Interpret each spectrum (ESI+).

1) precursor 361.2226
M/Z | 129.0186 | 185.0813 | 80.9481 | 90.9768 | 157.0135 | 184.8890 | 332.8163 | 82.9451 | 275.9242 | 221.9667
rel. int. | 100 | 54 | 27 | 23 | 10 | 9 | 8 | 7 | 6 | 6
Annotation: [M+H]+ of C18H32O7; best candidate, uncertain: Tributyl citrate, CCCCOC(=O)CC(O)(CC(=O)OCCCC)C(=O)OCCCC. Likely class: Carboxylic acids and derivatives. Collision energy 25.
Possible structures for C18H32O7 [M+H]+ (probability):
  Tributyl citrate, CCCCOC(=O)CC(O)(CC(=O)OCCCC)C(=O)OCCCC, p=55%
  dibutyl 2-(1-butylperoxyethenyl)-2-hydroxybutanedioate, C=C(OOCCCC)C(O)(CC(=O)OCCCC)C(=O)OCCCC, p=11%
  tris(2-methylpropyl) 2-hydroxypropane-1,2,3-tricarboxylate, CC(C)COC(=O)CC(O)(CC(=O)OCC(C)C)C(=O)OCC(C)C, p=9%
  5-hexoxy-3-hexoxycarbonyl-3-hydroxy-5-oxopentanoic acid, CCCCCCOC(=O)CC(O)(CC(=O)O)C(=O)OCCCCCC, p=3%
  CCCCOC(=O)CC(O)(CC(=O)OCC(C)C)C(=O)OCC(C)C, p=3%
  none of these, p=19%

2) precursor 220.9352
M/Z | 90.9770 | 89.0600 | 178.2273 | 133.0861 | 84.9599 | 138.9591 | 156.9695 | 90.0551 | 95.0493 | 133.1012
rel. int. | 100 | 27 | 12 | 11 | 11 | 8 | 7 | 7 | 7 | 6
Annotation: Likely inorganic or metal-containing ion. This scan alone may not settle the call. Collision energy 25.

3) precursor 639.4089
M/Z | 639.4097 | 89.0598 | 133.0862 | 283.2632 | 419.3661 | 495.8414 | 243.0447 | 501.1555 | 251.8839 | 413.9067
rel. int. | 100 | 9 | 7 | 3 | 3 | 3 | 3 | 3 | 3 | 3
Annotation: Low-mass fragments fit 133.0862 C6H13O3+, 89.0598 C4H9O2+. Often a marker: 133.0862 (polyethylene glycol unit), 89.0598 (polyethylene glycol unit); isomers are possible. Collision energy 20.

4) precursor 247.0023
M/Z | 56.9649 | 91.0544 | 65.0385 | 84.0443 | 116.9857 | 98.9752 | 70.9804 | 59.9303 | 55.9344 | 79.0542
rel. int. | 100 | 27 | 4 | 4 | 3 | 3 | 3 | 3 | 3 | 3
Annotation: Likely inorganic or metal-containing ion. Collision energy 80.

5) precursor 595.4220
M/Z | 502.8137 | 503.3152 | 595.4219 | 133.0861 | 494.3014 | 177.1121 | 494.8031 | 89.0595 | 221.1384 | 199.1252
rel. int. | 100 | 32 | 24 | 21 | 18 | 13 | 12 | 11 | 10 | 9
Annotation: Low-mass fragments fit 133.0861 C6H13O3+, 89.0595 C4H9O2+. Often a marker: 133.0861 (polyethylene glycol unit); isomers are possible. Collision energy 15.

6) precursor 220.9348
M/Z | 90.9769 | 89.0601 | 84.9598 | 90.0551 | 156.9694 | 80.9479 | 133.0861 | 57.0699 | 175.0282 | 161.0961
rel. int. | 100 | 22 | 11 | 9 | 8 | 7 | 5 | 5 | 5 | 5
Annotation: Likely inorganic or metal-containing ion. This scan alone may not settle the call. Collision energy 25.

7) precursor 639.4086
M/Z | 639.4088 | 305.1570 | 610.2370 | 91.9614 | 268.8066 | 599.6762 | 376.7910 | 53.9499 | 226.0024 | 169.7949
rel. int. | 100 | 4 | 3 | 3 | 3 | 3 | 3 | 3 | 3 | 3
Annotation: Tentative composition C33H60NaO10+. Collision energy 20.

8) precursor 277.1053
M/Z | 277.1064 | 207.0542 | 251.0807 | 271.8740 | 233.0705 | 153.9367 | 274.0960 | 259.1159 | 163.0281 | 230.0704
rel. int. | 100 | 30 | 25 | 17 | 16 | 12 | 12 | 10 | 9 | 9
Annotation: Likely inorganic or metal-containing ion. This scan alone may not settle the call. Collision energy 25.

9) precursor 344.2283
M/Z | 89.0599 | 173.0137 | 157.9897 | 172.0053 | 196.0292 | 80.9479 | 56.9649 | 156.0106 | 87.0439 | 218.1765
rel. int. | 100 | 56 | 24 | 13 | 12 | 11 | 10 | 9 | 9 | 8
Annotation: [M+NH4]+ of C14H30O8; best candidate, uncertain: heptaethylene glycol, OCCOCCOCCOCCOCCOCCOCCO. Some main peaks are unassigned, so the spectrum may be mixed. Collision energy 60.

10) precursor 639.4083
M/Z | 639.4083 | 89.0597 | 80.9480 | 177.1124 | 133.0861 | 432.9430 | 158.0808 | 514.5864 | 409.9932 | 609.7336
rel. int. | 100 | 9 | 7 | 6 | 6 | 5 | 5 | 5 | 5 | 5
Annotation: Tentatively Nonoxynol-9, CCCCCCCCCc1ccc(OCCOCCOCCOCCOCCOCCOCCOCCOCCO)cc1 or a related isomer (C33H60O10, [M+Na]+). Collision energy 20.

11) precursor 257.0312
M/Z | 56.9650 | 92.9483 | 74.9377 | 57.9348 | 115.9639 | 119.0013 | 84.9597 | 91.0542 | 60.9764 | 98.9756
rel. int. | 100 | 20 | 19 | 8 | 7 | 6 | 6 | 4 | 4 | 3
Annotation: Likely inorganic or metal-containing ion. Collision energy 80.

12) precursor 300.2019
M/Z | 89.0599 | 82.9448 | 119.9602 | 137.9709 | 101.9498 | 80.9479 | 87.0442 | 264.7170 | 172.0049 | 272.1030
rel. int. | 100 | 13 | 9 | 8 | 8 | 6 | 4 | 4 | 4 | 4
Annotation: [M+NH4]+ of C12H26O7; best candidate, uncertain: Hexaethylene glycol, OCCOCCOCCOCCOCCOCCO. Likely class: Organooxygen compounds. Collision energy 50.
Possible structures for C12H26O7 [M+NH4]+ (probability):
  Hexaethylene glycol, OCCOCCOCCOCCOCCOCCO, p=60%
  none of these, p=40%

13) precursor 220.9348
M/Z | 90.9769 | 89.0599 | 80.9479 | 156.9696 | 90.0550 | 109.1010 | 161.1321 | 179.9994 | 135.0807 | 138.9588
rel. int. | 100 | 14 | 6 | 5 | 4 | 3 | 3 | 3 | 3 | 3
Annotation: Likely inorganic or metal-containing ion. This scan alone may not settle the call. Collision energy 20.

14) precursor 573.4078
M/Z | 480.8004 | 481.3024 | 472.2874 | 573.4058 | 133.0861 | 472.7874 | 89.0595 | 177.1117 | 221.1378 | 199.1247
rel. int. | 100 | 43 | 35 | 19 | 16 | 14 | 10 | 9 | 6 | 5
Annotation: Low-mass fragments fit 133.0861 C6H13O3+, 89.0595 C4H9O2+. Often a marker: 133.0861 (polyethylene glycol unit); isomers are possible. Collision energy 15.

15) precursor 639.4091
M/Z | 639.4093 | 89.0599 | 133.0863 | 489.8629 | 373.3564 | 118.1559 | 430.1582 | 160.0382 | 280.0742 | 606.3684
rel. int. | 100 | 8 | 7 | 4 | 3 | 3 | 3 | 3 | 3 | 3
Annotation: Low-mass fragments fit 133.0863 C6H13O3+, 89.0599 C4H9O2+. Often a marker: 133.0863 (polyethylene glycol unit), 89.0599 (polyethylene glycol unit); isomers are possible. Collision energy 20.

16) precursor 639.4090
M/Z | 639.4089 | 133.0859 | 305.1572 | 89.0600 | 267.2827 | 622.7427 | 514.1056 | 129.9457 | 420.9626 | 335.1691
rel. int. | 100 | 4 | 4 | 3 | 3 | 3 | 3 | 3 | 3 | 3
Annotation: Tentatively Nonoxynol-9, CCCCCCCCCc1ccc(OCCOCCOCCOCCOCCOCCOCCOCCOCCO)cc1 or a related isomer (C33H60O10, [M+Na]+). Collision energy 20.

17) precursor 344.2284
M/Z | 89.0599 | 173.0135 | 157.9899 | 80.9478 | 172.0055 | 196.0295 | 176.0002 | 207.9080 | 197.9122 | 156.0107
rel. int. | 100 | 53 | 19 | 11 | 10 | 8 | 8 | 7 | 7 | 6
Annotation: [M+NH4]+ of C14H30O8; best candidate, uncertain: heptaethylene glycol, OCCOCCOCCOCCOCCOCCOCCO. Collision energy 60.
Possible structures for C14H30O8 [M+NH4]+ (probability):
  heptaethylene glycol, OCCOCCOCCOCCOCCOCCOCCO, p=68%
  none of these, p=32%

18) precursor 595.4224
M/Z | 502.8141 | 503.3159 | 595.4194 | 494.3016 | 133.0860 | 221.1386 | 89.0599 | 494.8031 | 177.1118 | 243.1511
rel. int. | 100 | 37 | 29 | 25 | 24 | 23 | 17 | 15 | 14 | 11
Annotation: Low-mass fragments fit 133.0860 C6H13O3+, 89.0599 C4H9O2+. Often a marker: 133.0860 (polyethylene glycol unit), 89.0599 (polyethylene glycol unit); isomers are possible. Collision energy 15.

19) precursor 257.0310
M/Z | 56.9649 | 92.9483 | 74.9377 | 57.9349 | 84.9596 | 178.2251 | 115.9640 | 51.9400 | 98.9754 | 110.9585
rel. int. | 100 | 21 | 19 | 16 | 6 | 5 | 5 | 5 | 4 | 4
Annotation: Likely inorganic or metal-containing ion. Collision energy 80.

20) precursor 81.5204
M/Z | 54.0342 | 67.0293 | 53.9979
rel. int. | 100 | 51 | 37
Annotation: Unknown. Collision energy 15.

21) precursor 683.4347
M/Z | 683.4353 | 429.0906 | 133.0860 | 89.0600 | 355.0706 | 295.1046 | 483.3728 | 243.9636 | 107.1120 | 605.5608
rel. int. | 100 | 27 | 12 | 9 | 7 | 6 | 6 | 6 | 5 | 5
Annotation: Low-mass fragments fit 133.0860 C6H13O3+, 89.0600 C4H9O2+. Often a marker: 133.0860 (polyethylene glycol unit), 89.0600 (polyethylene glycol unit); isomers are possible. Collision energy 20.

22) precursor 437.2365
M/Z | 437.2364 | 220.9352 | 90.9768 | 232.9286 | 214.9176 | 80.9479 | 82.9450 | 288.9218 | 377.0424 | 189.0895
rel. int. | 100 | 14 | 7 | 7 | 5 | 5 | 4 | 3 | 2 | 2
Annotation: The ion is C18H38NaO10+. Another ion of the same compound would help confirm this. Collision energy 25.

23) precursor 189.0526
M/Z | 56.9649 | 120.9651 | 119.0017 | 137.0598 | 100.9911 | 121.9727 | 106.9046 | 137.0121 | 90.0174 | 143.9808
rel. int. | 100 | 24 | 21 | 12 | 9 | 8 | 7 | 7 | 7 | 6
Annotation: Likely inorganic or metal-containing ion. This scan alone may not settle the call. Collision energy 40.

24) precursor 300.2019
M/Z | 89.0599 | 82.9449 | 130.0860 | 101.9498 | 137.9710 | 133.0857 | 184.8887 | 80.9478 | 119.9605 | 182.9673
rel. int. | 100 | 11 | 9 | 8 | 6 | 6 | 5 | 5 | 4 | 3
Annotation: [M+NH4]+ of C12H26O7; best candidate, uncertain: Hexaethylene glycol, OCCOCCOCCOCCOCCOCCO. This scan alone may not settle the call. Collision energy 50.
Possible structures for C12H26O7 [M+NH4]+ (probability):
  Hexaethylene glycol, OCCOCCOCCOCCOCCOCCO, p=59%
  none of these, p=41%

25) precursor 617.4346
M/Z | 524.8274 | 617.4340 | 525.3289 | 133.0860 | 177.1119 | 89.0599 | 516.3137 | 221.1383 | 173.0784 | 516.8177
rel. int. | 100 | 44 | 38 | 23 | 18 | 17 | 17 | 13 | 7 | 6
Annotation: Low-mass fragments fit 133.0860 C6H13O3+, 89.0599 C4H9O2+. Often a marker: 133.0860 (polyethylene glycol unit), 89.0599 (polyethylene glycol unit); isomers are possible. Collision energy 15.

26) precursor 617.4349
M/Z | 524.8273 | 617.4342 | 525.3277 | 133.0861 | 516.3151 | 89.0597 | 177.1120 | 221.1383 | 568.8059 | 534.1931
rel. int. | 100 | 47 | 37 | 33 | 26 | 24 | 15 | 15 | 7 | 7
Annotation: Low-mass fragments fit 133.0861 C6H13O3+, 89.0597 C4H9O2+. Often a marker: 133.0861 (polyethylene glycol unit), 89.0597 (polyethylene glycol unit); isomers are possible. Collision energy 15.

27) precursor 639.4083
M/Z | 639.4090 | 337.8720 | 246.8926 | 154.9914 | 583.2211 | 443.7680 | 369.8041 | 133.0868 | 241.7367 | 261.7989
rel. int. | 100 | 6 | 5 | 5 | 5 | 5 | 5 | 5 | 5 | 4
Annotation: Tentative composition C33H60NaO10+. Collision energy 20.

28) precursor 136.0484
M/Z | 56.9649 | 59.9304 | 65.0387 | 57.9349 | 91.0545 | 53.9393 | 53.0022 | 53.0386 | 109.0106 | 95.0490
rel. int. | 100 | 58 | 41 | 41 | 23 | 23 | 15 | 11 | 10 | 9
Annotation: Unknown. Collision energy 80.

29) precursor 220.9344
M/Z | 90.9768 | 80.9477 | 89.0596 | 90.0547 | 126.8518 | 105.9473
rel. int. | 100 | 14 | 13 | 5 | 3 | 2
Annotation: Likely inorganic or metal-containing ion. This scan alone may not settle the call. Collision energy 25.

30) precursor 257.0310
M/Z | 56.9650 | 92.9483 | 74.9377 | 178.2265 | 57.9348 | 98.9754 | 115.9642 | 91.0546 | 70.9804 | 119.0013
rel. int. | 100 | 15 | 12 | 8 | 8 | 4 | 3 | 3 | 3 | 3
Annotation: Likely inorganic or metal-containing ion. Collision energy 80.

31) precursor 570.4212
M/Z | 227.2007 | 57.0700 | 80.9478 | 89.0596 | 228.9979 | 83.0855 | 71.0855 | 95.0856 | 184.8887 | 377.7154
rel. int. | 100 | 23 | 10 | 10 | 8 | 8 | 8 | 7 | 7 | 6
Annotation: C28H60NO10+; most likely C28H56O10 as [M+NH4]+. No structure assigned. Collision energy 60.
Possible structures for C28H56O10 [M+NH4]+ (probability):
  CCCCCCCCCCCC(=O)OCCOCCOCCOCCOCCOCCOCCOCCO, p=45%
  none of these, p=55%

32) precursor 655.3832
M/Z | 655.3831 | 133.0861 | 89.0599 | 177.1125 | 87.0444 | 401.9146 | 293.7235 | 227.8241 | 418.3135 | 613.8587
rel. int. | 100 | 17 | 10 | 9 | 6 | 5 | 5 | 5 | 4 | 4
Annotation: Low-mass fragments fit 133.0861 C6H13O3+, 89.0599 C4H9O2+, 87.0444 C4H7O2+. Often a marker: 133.0861 (polyethylene glycol unit), 89.0599 (polyethylene glycol unit); isomers are possible. Collision energy 20.

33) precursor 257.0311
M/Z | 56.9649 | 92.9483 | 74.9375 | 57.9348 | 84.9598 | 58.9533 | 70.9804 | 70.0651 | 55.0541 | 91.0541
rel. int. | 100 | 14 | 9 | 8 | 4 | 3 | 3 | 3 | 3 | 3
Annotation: Likely inorganic or metal-containing ion. Collision energy 80.

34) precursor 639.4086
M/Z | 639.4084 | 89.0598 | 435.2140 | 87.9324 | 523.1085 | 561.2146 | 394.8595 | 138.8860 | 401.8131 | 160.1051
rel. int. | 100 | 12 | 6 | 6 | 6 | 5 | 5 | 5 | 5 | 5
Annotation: Likely Nonoxynol-9, CCCCCCCCCc1ccc(OCCOCCOCCOCCOCCOCCOCCOCCOCCO)cc1 (C33H60O10, [M+Na]+). Collision energy 20.

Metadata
Organism listed for the study: Homo sapiens
Title: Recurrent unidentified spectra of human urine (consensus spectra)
